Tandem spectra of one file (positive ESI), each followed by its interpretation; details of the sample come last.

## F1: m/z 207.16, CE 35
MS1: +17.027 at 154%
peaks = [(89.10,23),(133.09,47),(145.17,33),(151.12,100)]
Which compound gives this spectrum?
Ion formula probably C10H23O4+. A better scan would help confirm this. Retention 25.1 min.

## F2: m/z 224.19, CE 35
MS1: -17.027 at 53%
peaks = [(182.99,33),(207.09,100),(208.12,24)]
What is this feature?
Reads as siloxane background ion. A better scan would help confirm this. Retention 25.4 min.

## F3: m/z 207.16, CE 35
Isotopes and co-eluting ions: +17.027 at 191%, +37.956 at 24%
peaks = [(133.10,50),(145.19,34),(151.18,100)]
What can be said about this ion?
Ion formula probably C10H23O4+. A better scan would help confirm this. Retention 25.2 min.

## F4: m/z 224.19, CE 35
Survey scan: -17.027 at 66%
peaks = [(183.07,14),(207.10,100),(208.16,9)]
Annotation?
Ion formula probably C10H26NO4+. Another ion of the same compound would help confirm this. Retention 25.2 min.

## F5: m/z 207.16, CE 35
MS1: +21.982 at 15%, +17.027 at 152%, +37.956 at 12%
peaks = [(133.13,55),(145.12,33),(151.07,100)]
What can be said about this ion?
Ion formula probably C10H23O4+. A better scan would help confirm this. Retention 25.1 min.

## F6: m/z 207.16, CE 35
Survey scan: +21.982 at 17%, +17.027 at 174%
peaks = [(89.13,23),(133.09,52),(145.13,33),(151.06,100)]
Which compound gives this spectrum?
Ion formula probably C10H23O4+. A better scan would help confirm this. Retention 25.1 min.

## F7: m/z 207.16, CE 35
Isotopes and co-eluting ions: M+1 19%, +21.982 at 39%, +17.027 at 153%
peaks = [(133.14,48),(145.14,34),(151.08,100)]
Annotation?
Ion formula probably C10H23O4+. A better scan would help confirm this. Retention 25.2 min.

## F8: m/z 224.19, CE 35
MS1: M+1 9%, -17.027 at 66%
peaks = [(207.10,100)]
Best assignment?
Ion formula probably C10H26NO4+. Another ion of the same compound would help confirm this. Retention 25.1 min.

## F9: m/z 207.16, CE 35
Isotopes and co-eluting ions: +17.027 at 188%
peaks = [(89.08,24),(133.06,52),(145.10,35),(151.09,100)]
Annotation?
Ion formula probably C10H23O4+. A better scan would help confirm this. Retention 25.2 min.

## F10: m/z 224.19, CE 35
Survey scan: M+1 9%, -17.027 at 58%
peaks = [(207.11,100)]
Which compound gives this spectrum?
Ion formula probably C10H26NO4+. Another ion of the same compound would help confirm this. Retention 25.1 min.

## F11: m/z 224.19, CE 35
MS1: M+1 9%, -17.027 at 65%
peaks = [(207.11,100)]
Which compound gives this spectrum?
Ion formula probably C10H26NO4+. Another ion of the same compound would help confirm this. Retention 25.0 min.

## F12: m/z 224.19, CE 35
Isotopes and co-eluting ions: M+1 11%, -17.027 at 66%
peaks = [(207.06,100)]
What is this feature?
Ion formula probably C10H26NO4+. Another ion of the same compound would help confirm this. Retention 25.0 min.

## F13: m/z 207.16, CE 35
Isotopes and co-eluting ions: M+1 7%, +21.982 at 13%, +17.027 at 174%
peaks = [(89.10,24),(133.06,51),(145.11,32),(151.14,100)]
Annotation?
Ion formula probably C10H23O4+. A better scan would help confirm this. Retention 25.1 min.

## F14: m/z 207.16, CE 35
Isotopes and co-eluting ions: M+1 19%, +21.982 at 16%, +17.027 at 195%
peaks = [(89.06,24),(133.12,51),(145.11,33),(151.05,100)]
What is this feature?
Ion formula probably C10H23O4+. A better scan would help confirm this. Retention 25.3 min.

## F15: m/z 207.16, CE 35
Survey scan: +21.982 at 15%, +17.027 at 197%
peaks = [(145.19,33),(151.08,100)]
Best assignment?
Ion formula probably C10H23O4+. A better scan would help confirm this. Retention 25.0 min.

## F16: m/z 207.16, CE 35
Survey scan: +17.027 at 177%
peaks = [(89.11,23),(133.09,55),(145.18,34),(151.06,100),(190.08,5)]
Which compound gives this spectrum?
Ion formula probably C10H23O4+. A better scan would help confirm this. Retention 25.4 min.

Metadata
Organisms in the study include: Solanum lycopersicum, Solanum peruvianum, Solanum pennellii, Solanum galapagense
MS platform: LTQ-FT (Thermo Fisher Scientific)
Sample: tissue: fruit; organism: Solanum peruvianum; cultivar: LA3858
Study: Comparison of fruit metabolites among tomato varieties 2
